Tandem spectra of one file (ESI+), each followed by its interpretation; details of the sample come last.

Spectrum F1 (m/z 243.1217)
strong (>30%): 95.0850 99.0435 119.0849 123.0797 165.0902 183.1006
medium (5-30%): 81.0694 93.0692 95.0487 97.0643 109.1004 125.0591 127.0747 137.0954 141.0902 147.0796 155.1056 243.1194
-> Mass differences fit C2H4O2 to 183.1006, C6H10O5 to 81.0694. Best ion formula, uncertain: C12H19O5+. This scan alone may not settle the call. (p = 0.82). Retention 5.7 min.

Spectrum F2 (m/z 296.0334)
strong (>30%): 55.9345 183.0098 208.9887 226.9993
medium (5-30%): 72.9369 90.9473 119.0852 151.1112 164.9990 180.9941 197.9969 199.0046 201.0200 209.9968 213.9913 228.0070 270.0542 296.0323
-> Unknown. Retention 5.4 min.

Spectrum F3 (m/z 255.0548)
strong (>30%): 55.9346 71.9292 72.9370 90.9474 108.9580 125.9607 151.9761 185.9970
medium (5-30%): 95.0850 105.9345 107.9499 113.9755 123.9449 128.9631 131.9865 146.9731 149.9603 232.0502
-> No annotation. Retention 5.2 min.

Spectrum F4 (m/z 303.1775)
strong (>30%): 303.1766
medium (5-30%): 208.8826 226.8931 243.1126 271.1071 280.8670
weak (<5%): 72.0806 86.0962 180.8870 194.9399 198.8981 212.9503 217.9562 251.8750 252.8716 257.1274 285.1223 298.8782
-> Composition C13H28NaO6+; not identified further. This ion alone may not settle the call. Retention 5.0 min.

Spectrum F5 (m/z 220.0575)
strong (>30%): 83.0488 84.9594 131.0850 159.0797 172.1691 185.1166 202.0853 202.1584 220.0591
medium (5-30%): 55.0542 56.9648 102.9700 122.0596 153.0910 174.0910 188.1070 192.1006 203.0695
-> Composition C9H11NNaO4+; not identified further. This ion alone may not settle the call. Retention 5.4 min.

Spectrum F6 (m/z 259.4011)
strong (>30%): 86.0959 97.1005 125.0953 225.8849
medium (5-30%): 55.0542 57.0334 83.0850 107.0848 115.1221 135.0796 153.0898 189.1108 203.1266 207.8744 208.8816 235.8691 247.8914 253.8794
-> Small ions: 57.0334 C3H5O+, 55.0542 C4H7+. Retention 5.5 min.

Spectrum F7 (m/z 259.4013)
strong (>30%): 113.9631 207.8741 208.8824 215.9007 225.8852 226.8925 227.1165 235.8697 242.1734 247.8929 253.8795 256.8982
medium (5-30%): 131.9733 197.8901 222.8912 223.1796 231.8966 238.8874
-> Likely inorganic or metal-containing ion. (p = 0.80). Retention 5.0 min.

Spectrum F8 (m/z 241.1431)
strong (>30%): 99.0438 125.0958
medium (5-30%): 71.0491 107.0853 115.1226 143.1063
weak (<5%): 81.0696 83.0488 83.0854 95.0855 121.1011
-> Ion C13H21O4+, likely [M+H]+ of C13H20O4; structure open. (p = 0.83). Retention 5.1 min.
Ranked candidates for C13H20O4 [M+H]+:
- 6,6-dimethylundecane-2,5,7,10-tetrone, CC(=O)CCC(=O)C(C)(C)C(=O)CCC(C)=O (in silico), p=13%
- tridecane-2,5,9,12-tetrone, CC(=O)CCC(=O)CCCC(=O)CCC(C)=O, p=8%
- CC12CCC3(OO1)C(C)(C)CCC(=O)C3(C)O2, p=3%
- something else, p=76%

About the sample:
Source given for the study: environmental samples
Extract: PPL solid-phase extraction
Method: laboratory 16
Material: algae extract
Title: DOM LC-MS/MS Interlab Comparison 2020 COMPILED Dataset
